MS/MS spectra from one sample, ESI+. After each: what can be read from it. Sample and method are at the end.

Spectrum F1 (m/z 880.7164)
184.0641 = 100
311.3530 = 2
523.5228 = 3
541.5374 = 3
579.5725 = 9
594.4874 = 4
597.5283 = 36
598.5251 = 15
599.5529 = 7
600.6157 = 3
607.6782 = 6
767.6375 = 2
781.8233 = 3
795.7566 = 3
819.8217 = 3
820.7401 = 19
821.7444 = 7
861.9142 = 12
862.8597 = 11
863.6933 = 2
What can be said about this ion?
Ion formula C52H99NO7P+; adduct and structure open. This scan alone may not settle the call. Elutes at 24.8 min.
Peak assignments: 607.6782 = C42H87O+; 599.5529 = C37H76O3P+; 579.5725 = C38H75O3+

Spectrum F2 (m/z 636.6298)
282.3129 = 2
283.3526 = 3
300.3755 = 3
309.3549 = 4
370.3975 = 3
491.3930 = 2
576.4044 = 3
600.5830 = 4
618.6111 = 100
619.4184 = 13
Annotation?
Best ion formula, uncertain: C41H82NO3+. Elutes at 24.9 min.

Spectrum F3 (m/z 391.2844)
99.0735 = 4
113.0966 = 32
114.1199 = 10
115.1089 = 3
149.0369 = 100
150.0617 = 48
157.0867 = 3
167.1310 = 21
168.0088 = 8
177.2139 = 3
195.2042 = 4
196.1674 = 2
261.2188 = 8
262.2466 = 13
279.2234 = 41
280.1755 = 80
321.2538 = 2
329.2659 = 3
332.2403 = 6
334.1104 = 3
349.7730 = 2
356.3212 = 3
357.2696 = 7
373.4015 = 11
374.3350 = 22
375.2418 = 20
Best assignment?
Best ion formula, uncertain: C24H39O4+. This scan alone may not settle the call. Much of the strong signal is not assigned to this ion. Elutes at 24.4 min.

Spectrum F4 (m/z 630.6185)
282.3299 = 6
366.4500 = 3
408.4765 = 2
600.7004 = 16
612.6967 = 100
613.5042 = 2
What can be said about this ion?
Best ion formula, uncertain: C42H80NO2+. This scan alone may not settle the call. Much of the strong signal is not assigned to this ion. Elutes at 24.4 min.

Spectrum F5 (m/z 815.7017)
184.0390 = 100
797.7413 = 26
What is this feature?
Ion formula C47H96N2O6P+; adduct and structure open. Elutes at 24.5 min.

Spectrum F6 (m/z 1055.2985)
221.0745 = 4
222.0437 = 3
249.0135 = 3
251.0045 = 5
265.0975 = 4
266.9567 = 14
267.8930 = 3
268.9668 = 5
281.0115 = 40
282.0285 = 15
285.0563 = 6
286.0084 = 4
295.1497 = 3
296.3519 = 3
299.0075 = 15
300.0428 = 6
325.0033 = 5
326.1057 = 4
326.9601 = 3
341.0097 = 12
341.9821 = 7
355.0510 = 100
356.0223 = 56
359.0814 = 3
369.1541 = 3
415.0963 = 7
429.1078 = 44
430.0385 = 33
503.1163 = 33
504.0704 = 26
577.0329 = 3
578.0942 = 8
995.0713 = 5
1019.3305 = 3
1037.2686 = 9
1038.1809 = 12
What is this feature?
Reads as siloxane background ion. This scan alone may not settle the call. Elutes at 25.1 min.

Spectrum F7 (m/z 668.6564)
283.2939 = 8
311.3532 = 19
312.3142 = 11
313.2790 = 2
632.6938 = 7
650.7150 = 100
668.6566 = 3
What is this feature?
Ion formula C42H86NO4+; adduct and structure open. This scan alone may not settle the call. Much of the strong signal is not assigned to this ion. Elutes at 24.9 min.

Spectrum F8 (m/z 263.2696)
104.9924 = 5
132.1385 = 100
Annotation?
Best ion formula, uncertain: C14H35N2O2+. Elutes at 24.9 min.
Peak assignments: 132.1385 = C7H18NO+

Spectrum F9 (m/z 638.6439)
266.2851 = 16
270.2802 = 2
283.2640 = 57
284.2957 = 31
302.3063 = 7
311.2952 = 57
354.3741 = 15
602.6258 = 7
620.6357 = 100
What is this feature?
Probably Cer 41:0;O2, C41H83NO3, as [M+H]+. Elutes at 25.3 min.
Peak assignments: 620.6357 = C41H82NO2+ loss of H2O; 602.6258 = C41H80NO+ loss of 2 H2O; 354.3741 = C23H48NO+; 311.2952 = C20H39O2+; 302.3063 = C18H40NO2+; 284.2957 = C18H38NO+; 283.2640 = C18H35O2+; 266.2851 = C18H36N+

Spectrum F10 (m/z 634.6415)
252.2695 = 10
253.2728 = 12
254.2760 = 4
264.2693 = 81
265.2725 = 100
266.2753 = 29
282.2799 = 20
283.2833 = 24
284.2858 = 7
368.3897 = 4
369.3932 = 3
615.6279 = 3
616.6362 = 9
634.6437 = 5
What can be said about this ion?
Best ion formula, uncertain: C42H82NO2+. What was isolated is the M+2 isotope of that ion. Elutes at 25.3 min.

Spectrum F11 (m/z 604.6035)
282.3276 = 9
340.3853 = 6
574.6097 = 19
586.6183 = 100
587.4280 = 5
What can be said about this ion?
Reads as inorganic or metal-containing ion. Elutes at 24.5 min.

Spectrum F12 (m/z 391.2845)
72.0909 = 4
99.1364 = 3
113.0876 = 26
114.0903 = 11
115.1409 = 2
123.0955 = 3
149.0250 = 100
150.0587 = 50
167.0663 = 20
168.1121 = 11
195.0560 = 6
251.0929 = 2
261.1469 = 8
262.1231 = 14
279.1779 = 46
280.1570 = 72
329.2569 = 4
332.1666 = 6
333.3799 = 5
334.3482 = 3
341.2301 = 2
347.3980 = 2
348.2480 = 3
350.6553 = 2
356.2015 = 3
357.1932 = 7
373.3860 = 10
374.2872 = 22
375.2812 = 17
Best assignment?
Best ion formula, uncertain: C24H39O4+. Much of the strong signal is not assigned to this ion. Elutes at 25.2 min.

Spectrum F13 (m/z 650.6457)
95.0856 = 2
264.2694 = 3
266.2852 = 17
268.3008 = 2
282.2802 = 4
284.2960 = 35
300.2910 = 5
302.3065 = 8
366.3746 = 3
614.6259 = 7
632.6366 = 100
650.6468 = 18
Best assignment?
Tentatively the lipid Cer 42:1;O2 (C42H83NO3, [M+H]+). Elutes at 24.8 min.
Peak assignments: 650.6468 = precursor; 632.6366 = C42H82NO2+ loss of H2O; 614.6259 = C42H80NO+ loss of 2 H2O; 302.3065 = C18H40NO2+; 300.2910 = C18H38NO2+; 284.2960 = C18H38NO+; 266.2852 = C18H36N+

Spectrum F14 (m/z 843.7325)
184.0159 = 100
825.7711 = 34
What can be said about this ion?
Probably SM 44:1;O2, C49H100N2O6P, as [M]+. Elutes at 25.1 min.
Peak assignments: 184.0159 = C7H7NO3P+

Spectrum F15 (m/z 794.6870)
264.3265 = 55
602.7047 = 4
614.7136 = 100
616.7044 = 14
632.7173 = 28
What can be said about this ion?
Ion formula C48H92NO7+; adduct and structure open. This scan alone may not settle the call. Much of the strong signal is not assigned to this ion. Elutes at 24.4 min.

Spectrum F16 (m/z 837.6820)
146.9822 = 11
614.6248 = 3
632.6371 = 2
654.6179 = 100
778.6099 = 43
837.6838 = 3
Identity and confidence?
Probably SM 42:1;O2, C47H95N2O6P, as [M+Na]+. Elutes at 24.3 min.
Peak assignments: 837.6838 = precursor; 778.6099 = C44H86NNaO6P+ loss of C3H9N; 146.9822 = C2H5NaO4P+

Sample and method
Species: Homo sapiens
Acquired on: LTQ Velos ETD
Sample: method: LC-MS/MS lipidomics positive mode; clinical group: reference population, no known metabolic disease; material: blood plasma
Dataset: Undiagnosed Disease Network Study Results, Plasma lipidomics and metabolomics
